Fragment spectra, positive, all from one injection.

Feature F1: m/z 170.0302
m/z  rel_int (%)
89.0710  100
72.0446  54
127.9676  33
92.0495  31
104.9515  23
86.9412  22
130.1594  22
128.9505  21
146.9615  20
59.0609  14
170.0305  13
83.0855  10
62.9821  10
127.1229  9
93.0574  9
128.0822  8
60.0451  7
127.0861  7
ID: No confident formula. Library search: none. Retention time: 655 s.

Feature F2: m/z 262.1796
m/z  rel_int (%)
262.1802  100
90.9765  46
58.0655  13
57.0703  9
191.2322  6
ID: Ion formula C16H24NO2+; adduct and structure open. A better scan would help confirm this. Retention time: 627 s.

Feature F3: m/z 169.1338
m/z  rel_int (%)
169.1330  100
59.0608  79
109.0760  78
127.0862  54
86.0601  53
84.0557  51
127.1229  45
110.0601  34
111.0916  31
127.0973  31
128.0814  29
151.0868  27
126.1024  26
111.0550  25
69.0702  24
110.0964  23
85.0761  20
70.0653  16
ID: Ion C9H17N2O+, likely [M+H]+ of C9H16N2O; structure open. Retention time: 707 s.
Fragment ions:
169.1330 C9H17N2O+ (precursor)
127.1229 C7H15N2+ (C2H2O lost)
127.0862 C6H11N2O+ (C3H6 lost)
111.0916 C6H11N2+ (C3H6O lost)
111.0550 C5H7N2O+ (C4H10 lost)
110.0964 C7H12N+ (C2H5NO lost)
110.0601 C6H8NO+ (C3H9N lost)
109.0760 C6H9N2+ (C3H8O lost)
86.0601 C4H8NO+ (C5H9N lost)
85.0761 C4H9N2+ (C5H8O lost)
70.0653 C4H8N+ (C5H9NO lost)
69.0702 C5H9+ (C4H8N2O lost)
59.0608 C2H7N2+ (C7H10O lost)

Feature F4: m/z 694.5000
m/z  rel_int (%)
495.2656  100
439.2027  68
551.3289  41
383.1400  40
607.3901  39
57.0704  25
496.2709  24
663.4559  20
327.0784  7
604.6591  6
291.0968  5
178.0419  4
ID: Losses from the precursor: CH5N to 663.4559. No confident formula. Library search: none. Retention time: 645 s.

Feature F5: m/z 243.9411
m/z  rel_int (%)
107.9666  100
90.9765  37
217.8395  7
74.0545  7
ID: Likely inorganic or metal-containing ion. Retention time: 656 s.

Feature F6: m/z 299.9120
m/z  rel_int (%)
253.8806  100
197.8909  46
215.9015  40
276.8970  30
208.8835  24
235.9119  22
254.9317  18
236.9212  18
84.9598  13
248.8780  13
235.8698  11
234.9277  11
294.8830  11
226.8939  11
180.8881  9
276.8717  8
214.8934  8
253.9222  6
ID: Likely inorganic or metal-containing ion. Retention time: 720 s.

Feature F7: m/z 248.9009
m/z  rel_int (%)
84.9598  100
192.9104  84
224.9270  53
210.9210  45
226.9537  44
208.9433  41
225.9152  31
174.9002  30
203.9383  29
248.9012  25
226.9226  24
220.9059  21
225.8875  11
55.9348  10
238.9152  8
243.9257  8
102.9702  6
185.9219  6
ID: Likely inorganic or metal-containing ion. Retention time: 745 s.

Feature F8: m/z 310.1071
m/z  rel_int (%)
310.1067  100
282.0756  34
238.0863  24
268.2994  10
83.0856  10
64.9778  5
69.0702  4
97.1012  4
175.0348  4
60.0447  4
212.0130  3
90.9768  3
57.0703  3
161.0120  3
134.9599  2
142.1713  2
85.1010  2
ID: Best ion formula, uncertain: C18H16NO4+. Retention time: 631 s.
Fragment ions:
310.1067 C18H16NO4+ (precursor)
282.0756 C16H12NO4+ (C2H4 lost)
238.0863 C15H12NO2+ (C3H4O2 lost)
69.0702 C5H9+
60.0447 C2H6NO+
57.0703 C4H9+
Chance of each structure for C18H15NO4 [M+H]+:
ethyl 4-(1,3-dioxo-4H-isoquinolin-2-yl)benzoate, CCOC(=O)c1ccc(N2C(=O)Cc3ccccc3C2=O)cc1 (0.19)
other (0.81)

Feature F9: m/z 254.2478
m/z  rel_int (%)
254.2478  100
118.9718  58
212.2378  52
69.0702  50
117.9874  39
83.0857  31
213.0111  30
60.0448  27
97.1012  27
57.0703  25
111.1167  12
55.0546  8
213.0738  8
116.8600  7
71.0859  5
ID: Ion formula C16H32NO+; adduct and structure open. Retention time: 671 s.
Fragment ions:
254.2478 C16H32NO+ (precursor)
212.2378 C14H30N+ (C2H2O lost)
111.1167 C8H15+ (C8H17NO lost)
97.1012 C7H13+ (C9H19NO lost)
83.0857 C6H11+ (C10H21NO lost)
71.0859 C5H11+ (C11H21NO lost)
69.0702 C5H9+ (C11H23NO lost)
60.0448 C2H6NO+ (C14H26 lost)
57.0703 C4H9+ (C12H23NO lost)
55.0546 C4H7+ (C12H25NO lost)
Chance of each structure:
N-(3-hydroxytetradecan-2-yl)acetamide, CCCCCCCCCCCC(O)C(C)NC(C)=O as [M+H-H2O]+ (0.24)
N-[(Z)-tetradec-9-enyl]acetamide, CCCCC=CCCCCCCCCNC(C)=O as [M+H]+ (0.15)
other (0.61)

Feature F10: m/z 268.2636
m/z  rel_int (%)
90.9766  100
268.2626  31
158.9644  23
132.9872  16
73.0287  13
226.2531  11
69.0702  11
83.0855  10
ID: Best ion formula, uncertain: C17H34NO+. This spectrum alone may not be enough to confirm it. Some main peaks are unassigned, so the spectrum may be mixed. Retention time: 651 s.

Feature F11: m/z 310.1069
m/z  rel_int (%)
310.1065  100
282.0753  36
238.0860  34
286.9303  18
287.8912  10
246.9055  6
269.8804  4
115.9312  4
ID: Ion C18H16NO4+, likely [M+H]+ of C18H15NO4; structure open. Retention time: 739 s.
Fragment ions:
310.1065 C18H16NO4+ (precursor)
282.0753 C16H12NO4+ (C2H4 lost)
238.0860 C15H12NO2+ (C3H4O2 lost)
Chance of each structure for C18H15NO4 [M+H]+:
ethyl 4-(1,3-dioxo-4H-isoquinolin-2-yl)benzoate, CCOC(=O)c1ccc(N2C(=O)Cc3ccccc3C2=O)cc1 (0.27)
ethyl 2-(4-hydroxyphenyl)-4-oxoquinoline-1-carboxylate, CCOC(=O)n1c(-c2ccc(O)cc2)cc(=O)c2ccccc21 (0.07)
other (0.66)

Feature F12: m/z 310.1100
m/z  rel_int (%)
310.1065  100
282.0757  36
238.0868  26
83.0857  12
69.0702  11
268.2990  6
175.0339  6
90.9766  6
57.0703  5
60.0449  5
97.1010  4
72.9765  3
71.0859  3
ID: No confident formula. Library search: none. Retention time: 693 s.

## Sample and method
Mass spectrometer: Q Exactive
Preparation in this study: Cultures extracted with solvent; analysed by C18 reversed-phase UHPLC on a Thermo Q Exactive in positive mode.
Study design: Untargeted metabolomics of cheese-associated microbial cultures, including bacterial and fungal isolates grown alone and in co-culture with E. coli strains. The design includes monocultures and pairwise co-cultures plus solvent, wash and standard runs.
Sample metadata: method: C18 RP-UHPLC positive, Q Exactive; run type: standard
Project: cheese cultures - Jan 2018
Keywords: cheese, bacteria, fungi, untargeted
MassIVE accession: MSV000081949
